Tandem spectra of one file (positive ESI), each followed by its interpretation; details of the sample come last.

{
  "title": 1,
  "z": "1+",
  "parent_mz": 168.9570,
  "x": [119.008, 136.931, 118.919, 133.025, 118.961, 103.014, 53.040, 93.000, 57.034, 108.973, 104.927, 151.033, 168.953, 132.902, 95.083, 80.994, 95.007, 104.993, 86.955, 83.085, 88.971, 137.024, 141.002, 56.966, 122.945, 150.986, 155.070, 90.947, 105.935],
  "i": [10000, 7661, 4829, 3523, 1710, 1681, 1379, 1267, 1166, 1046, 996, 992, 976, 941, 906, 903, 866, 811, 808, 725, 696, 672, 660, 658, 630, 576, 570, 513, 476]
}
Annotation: Likely inorganic or metal-containing ion. A better scan would help confirm this. RT 7.9 min.

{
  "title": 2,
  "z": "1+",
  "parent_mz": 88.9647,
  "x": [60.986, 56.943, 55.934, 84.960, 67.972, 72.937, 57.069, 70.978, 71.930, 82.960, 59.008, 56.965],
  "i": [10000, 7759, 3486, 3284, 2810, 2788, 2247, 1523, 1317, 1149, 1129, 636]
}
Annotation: Likely inorganic or metal-containing ion. RT 7.6 min.

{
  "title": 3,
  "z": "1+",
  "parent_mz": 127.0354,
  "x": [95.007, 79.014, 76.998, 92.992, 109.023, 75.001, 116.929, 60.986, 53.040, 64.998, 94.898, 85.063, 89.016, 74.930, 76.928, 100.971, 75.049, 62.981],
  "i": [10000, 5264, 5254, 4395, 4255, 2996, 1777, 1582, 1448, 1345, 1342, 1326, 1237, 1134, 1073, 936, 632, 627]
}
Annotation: Reads as magnesium adduct ion (MgC3H7N2O2+). RT 7.7 min.

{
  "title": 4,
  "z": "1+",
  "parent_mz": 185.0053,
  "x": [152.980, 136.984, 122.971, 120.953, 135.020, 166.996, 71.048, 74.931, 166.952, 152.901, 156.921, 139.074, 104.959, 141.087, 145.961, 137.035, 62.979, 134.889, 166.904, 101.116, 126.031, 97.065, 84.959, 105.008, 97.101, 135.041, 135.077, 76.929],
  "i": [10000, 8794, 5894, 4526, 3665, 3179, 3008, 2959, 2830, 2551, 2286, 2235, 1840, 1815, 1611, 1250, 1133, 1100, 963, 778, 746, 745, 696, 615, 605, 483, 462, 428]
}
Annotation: Ion formula probably C5H6NaO6+. A better scan would help confirm this. Much of the strong signal is not assigned to this ion. RT 7.9 min.

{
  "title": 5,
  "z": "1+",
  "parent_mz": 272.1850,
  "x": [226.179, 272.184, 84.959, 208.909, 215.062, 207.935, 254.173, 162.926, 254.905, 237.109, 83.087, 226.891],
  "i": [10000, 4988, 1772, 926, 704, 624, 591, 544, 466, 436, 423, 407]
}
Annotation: Likely formula C14H25NO4 ([M+H]+, ion C14H26NO4+). RT 7.7 min.
Peak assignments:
- 272.184 C14H26NO4+ precursor
- 254.173 C14H24NO3+ (loss of H2O)
- 226.179 C13H24NO2+ (loss of CH2O2)

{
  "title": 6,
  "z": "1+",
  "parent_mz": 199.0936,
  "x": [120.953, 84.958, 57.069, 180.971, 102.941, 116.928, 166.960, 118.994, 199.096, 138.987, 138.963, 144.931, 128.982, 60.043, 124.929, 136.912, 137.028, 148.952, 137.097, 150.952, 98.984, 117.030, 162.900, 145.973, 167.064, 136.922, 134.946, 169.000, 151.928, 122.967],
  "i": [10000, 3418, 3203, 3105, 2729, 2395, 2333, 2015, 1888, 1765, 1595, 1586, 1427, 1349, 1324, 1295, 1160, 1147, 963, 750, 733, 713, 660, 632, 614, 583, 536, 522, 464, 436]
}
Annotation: Unknown. RT 7.7 min.

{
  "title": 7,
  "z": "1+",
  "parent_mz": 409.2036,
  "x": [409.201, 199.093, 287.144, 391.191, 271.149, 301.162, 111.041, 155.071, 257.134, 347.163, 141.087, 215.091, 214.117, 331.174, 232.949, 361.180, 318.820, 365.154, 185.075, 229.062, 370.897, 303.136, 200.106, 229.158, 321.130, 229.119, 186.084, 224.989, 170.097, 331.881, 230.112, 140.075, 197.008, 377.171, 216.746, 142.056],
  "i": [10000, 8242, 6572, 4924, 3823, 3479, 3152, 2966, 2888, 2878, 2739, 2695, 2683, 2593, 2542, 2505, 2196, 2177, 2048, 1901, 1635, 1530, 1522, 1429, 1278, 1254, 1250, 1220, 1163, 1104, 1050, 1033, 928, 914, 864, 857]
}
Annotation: Mass differences fit H2O to 391.191. RT 7.8 min.

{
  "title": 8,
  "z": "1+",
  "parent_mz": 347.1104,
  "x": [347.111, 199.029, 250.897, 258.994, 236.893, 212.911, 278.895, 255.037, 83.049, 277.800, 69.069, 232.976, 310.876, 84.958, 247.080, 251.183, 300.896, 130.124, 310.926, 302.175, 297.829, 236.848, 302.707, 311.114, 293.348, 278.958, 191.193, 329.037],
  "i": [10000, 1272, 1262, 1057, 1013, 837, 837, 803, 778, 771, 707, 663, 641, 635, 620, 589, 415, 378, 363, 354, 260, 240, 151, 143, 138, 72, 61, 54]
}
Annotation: Ion formula probably C13H24KO8+. Another ion of the same compound would help confirm this. RT 7.8 min.

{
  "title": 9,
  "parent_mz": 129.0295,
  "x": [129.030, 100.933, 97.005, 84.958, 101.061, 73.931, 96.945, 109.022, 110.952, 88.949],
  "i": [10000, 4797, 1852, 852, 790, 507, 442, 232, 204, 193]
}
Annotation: Likely inorganic or metal-containing ion. RT 7.6 min.

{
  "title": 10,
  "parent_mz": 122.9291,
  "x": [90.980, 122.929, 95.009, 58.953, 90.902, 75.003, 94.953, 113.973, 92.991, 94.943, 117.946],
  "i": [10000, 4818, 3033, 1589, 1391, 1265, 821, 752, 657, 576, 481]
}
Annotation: Likely inorganic or metal-containing ion. RT 7.7 min.

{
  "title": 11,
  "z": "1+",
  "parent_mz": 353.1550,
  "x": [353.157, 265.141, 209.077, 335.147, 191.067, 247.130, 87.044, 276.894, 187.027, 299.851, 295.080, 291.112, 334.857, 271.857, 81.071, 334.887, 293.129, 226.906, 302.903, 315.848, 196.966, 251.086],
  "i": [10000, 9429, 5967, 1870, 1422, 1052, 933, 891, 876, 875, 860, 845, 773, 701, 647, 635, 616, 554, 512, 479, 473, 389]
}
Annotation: Likely formula C16H26O7 ([M+Na]+, ion C16H26NaO7+). RT 7.8 min.
Peak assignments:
- 353.157 C16H26NaO7+ precursor
- 335.147 C16H24NaO6+ (loss of H2O)
- 295.080 C12H16NaO7+ (loss of C4H10)
- 209.077 C9H14NaO4+ (loss of C7H12O3)
- 191.067 C9H12NaO3+ (loss of C7H14O4)
- 87.044 C4H7O2+
- 81.071 C6H9+

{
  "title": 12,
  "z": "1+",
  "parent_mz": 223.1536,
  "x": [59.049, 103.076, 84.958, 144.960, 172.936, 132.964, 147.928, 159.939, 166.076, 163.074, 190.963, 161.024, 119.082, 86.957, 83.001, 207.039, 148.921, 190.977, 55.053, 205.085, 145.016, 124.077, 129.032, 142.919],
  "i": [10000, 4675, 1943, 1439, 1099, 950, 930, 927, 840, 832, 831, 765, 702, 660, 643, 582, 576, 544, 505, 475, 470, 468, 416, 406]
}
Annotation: [M+H]+ of C10H22O5; best candidate, uncertain: Tetraglyme, COCCOCCOCCOCCOC. RT 7.7 min.
Peak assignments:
- 103.076 C5H11O2+ (loss of C5H12O3)
- 59.049 C3H7O+ (loss of C7H16O4)
- 55.053 C4H7+ (loss of C6H16O5)
Ranked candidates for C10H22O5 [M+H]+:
- Tetraglyme, COCCOCCOCCOCCOC 0.56
- not listed 0.44

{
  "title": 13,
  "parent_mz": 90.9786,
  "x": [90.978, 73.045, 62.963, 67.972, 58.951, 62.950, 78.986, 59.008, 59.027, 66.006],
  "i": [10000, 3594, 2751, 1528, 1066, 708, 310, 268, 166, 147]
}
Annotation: Likely inorganic or metal-containing ion. RT 8.0 min.

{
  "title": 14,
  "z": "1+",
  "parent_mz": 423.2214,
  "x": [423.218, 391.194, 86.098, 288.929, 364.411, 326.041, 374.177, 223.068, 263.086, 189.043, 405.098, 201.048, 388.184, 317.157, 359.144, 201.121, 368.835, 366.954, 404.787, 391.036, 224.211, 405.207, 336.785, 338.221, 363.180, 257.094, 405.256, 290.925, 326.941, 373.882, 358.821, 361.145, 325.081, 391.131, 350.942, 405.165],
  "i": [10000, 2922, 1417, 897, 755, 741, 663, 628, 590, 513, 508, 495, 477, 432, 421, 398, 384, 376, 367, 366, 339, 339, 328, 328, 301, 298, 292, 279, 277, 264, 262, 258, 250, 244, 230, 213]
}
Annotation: Mass differences fit H2O to 405.207, CH4O to 391.194, H2O + NH3 to 388.184. RT 7.9 min.

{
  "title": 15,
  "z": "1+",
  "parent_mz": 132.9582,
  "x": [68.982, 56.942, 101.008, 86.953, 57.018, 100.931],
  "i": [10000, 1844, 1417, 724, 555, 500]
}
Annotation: Likely inorganic or metal-containing ion. RT 7.7 min.

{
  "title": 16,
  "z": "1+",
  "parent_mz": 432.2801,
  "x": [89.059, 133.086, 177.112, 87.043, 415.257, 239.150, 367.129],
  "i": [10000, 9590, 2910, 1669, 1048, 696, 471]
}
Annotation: Likely Nonaethylene glycol, OCCOCCOCCOCCOCCOCCOCCOCCOCCO (C18H38O10, [M+NH4]+). Likely class: Organooxygen compounds. RT 8.0 min.
Peak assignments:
- 239.150 C10H23O6+ (piece *OCCOCCOCCOCCOCCO)
- 177.112 C8H17O4+ (piece *CCOCCOCCOCCO)
- 133.086 C6H13O3+ (piece *CCOCCOCCO)
- 89.059 C4H9O2+ (piece *CCOCCO)
- 87.043 C4H7O2+
Ranked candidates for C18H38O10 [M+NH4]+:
- Nonaethylene glycol, OCCOCCOCCOCCOCCOCCOCCOCCOCCO 0.87
- not listed 0.13

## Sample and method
Instrument: 6545 Q-TOF LC/MS
Sample: run type: pooled QC
Data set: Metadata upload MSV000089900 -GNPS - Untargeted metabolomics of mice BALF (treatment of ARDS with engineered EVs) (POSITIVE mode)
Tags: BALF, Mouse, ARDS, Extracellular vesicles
